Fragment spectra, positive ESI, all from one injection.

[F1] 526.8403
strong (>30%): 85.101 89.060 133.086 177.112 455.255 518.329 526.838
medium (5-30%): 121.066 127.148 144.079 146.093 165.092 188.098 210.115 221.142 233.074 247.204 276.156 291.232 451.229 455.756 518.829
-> Fragments with one fitting formula: 127.148 C9H19+, 121.066 C8H9O+, 89.060 C4H9O2+, 85.101 C6H13+. Possible markers: 89.060 (polyethylene glycol unit). No formula scored well. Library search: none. Observed at 6.2 min.

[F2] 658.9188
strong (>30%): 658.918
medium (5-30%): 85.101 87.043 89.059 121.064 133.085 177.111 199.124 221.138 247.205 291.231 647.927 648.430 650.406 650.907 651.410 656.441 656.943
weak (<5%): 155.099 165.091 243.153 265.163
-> Fragments with one fitting formula: 89.059 C4H9O2+, 87.043 C4H7O2+, 85.101 C6H13+. Possible markers: 89.059 (polyethylene glycol unit). No formula scored well. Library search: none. Observed at 6.2 min.

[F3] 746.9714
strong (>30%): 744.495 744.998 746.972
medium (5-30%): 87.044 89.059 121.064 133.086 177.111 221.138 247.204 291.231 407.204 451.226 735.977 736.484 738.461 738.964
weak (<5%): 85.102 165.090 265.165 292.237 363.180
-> Fragments with one fitting formula: 133.086 C6H13O3+, 89.059 C4H9O2+, 87.044 C4H7O2+, 85.102 C6H13+. Possible markers: 133.086 (polyethylene glycol unit), 89.059 (polyethylene glycol unit). No formula scored well. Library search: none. Observed at 6.1 min.

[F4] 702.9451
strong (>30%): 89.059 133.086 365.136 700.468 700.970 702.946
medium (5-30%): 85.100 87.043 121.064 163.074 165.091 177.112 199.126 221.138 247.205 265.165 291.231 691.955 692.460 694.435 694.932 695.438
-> Fragments with one fitting formula: 133.086 C6H13O3+, 89.059 C4H9O2+, 87.043 C4H7O2+, 85.100 C6H13+. Possible markers: 133.086 (polyethylene glycol unit), 89.059 (polyethylene glycol unit). No formula scored well. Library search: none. Observed at 6.1 min.

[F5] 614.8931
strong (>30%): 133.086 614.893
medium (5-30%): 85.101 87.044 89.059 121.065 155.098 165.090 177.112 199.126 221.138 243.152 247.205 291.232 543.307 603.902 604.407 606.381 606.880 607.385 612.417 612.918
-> Fragments with one fitting formula: 121.065 C8H9O+, 89.059 C4H9O2+, 87.044 C4H7O2+, 85.101 C6H13+. Possible markers: 89.059 (polyethylene glycol unit). No formula scored well. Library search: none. Observed at 6.2 min.

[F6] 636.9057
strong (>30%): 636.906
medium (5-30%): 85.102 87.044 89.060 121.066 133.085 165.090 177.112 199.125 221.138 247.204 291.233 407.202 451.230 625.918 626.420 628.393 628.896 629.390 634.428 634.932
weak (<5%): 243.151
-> Fragments with one fitting formula: 89.060 C4H9O2+, 87.044 C4H7O2+, 85.102 C6H13+. Possible markers: 89.060 (polyethylene glycol unit). No formula scored well. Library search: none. Observed at 6.2 min.

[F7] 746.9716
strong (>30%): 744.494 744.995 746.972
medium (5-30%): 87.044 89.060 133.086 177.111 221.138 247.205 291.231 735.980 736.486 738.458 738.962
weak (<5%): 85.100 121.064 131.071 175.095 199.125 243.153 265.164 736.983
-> Fragments with one fitting formula: 131.071 C6H11O3+, 89.060 C4H9O2+, 87.044 C4H7O2+, 85.100 C6H13+. Possible markers: 89.060 (polyethylene glycol unit). No formula scored well. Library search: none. Observed at 6.1 min.

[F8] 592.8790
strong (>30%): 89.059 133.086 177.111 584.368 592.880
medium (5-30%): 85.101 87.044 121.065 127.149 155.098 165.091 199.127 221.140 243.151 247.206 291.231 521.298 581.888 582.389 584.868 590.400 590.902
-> Fragments with one fitting formula: 127.149 C9H19+, 121.065 C8H9O+, 89.059 C4H9O2+, 87.044 C4H7O2+, 85.101 C6H13+. Possible markers: 89.059 (polyethylene glycol unit). No formula scored well. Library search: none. Observed at 6.2 min.

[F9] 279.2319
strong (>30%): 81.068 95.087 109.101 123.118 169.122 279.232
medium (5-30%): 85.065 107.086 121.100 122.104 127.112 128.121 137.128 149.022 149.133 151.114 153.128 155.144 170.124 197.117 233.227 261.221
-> Mass differences fit H2O to 261.221, CH2O2 to 233.227. Assigned ions: 169.122 C10H17O2+, 155.144 C10H19O+, 109.101 C8H13+. The ion is C18H31O2+. Observed at 6.2 min.

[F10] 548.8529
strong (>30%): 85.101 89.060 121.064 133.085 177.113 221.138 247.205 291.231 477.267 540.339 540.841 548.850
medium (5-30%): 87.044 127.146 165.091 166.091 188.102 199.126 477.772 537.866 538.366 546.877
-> Fragments with one fitting formula: 89.060 C4H9O2+, 87.044 C4H7O2+, 85.101 C6H13+. Possible markers: 89.060 (polyethylene glycol unit). No formula scored well. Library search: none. Observed at 6.2 min.

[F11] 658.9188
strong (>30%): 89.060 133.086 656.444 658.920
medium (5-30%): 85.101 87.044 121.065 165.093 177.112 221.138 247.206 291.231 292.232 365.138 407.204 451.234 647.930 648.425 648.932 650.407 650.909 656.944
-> Fragments with one fitting formula: 133.086 C6H13O3+, 121.065 C8H9O+, 89.060 C4H9O2+, 87.044 C4H7O2+, 85.101 C6H13+. Possible markers: 133.086 (polyethylene glycol unit), 89.060 (polyethylene glycol unit). No formula scored well. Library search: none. Observed at 6.2 min.

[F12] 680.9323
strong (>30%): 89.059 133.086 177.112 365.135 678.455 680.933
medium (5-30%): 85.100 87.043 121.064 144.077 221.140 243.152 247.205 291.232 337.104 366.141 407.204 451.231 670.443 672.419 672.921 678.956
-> Fragments with one fitting formula: 89.059 C4H9O2+, 87.043 C4H7O2+, 85.100 C6H13+. Possible markers: 89.059 (polyethylene glycol unit). No formula scored well. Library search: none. Observed at 6.1 min.

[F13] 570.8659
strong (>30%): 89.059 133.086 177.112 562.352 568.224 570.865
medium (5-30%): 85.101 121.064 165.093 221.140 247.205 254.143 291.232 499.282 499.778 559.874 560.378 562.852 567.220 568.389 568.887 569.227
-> Fragments with one fitting formula: 133.086 C6H13O3+, 89.059 C4H9O2+, 85.101 C6H13+. Possible markers: 133.086 (polyethylene glycol unit), 89.059 (polyethylene glycol unit). No formula scored well. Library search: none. Observed at 6.2 min.

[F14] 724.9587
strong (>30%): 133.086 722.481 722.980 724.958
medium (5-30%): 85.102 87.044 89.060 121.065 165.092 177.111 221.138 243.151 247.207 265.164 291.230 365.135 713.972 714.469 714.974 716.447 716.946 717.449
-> Fragments with one fitting formula: 165.092 C10H13O2+, 89.060 C4H9O2+, 87.044 C4H7O2+, 85.102 C6H13+. Possible markers: 89.060 (polyethylene glycol unit). No formula scored well. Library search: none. Observed at 6.1 min.

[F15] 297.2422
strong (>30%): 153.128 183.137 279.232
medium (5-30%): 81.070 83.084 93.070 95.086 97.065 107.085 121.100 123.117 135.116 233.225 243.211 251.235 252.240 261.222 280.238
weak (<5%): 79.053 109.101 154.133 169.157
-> Mass differences fit H2O to 279.232, 2 H2O to 261.222, CH2O2 + H2O to 233.225. Main product ions: 279.232 C18H31O2+, 251.235 C17H31O+, 183.137 C11H19O2+, 153.128 C10H17O+. C18H33O3+; most likely C18H32O3 as [M+H]+. No structure assigned. Confidence 0.85. Observed at 6.3 min.

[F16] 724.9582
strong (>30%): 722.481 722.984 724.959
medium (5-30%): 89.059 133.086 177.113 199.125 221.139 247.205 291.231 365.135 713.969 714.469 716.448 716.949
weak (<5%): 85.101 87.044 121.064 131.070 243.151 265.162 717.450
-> Fragments with one fitting formula: 89.059 C4H9O2+, 87.044 C4H7O2+, 85.101 C6H13+. Possible markers: 89.059 (polyethylene glycol unit). No formula scored well. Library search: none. Observed at 6.1 min.

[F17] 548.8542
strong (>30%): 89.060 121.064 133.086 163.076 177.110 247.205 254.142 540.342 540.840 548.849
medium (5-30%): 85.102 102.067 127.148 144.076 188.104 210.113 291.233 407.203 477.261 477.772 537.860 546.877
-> Fragments with one fitting formula: 144.076 C5H10N3O2+, 133.086 C6H13O3+, 127.148 C9H19+, 89.060 C4H9O2+. Possible markers: 133.086 (polyethylene glycol unit), 89.060 (polyethylene glycol unit). No formula scored well. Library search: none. Observed at 6.2 min.

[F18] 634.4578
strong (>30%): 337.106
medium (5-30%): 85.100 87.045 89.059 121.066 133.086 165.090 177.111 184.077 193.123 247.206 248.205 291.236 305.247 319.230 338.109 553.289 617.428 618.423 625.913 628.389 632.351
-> Fragments with one fitting formula: 89.059 C4H9O2+, 87.045 C4H7O2+, 85.100 C6H13+. Possible markers: 89.059 (polyethylene glycol unit). No formula scored well. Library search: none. Observed at 6.3 min.

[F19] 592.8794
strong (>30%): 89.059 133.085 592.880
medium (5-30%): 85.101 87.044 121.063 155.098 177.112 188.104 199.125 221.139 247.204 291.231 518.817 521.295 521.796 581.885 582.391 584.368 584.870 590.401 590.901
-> Fragments with one fitting formula: 89.059 C4H9O2+, 87.044 C4H7O2+, 85.101 C6H13+. Possible markers: 89.059 (polyethylene glycol unit). No formula scored well. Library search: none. Observed at 6.2 min.

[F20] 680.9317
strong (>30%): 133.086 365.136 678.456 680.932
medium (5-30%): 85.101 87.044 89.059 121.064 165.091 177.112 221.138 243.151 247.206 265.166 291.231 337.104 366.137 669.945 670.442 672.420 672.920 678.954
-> Fragments with one fitting formula: 89.059 C4H9O2+, 87.044 C4H7O2+, 85.101 C6H13+. Possible markers: 89.059 (polyethylene glycol unit). No formula scored well. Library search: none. Observed at 6.1 min.

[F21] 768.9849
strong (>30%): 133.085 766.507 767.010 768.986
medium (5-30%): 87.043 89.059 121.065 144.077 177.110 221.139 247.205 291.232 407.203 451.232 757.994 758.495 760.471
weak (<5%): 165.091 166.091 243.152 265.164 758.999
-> Fragments with one fitting formula: 121.065 C8H9O+, 89.059 C4H9O2+, 87.043 C4H7O2+. Possible markers: 89.059 (polyethylene glycol unit). No formula scored well. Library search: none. Observed at 6.1 min.

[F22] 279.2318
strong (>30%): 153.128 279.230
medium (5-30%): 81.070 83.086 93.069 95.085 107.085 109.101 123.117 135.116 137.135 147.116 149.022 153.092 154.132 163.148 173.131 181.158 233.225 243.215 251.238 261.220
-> Mass differences fit H2O to 261.220, CO to 251.238, CH2O2 to 233.225. The ion is C18H31O2+. This scan alone may not settle the call. Confidence 0.98. Observed at 6.3 min.

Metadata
Organism: Homo sapiens
MS platform: maXis
Study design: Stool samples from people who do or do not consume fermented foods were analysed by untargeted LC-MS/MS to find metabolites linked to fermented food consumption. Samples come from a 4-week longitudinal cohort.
Material: feces
Title: Danone fermentation study
Tags: fecal, fermentation, fermented foods
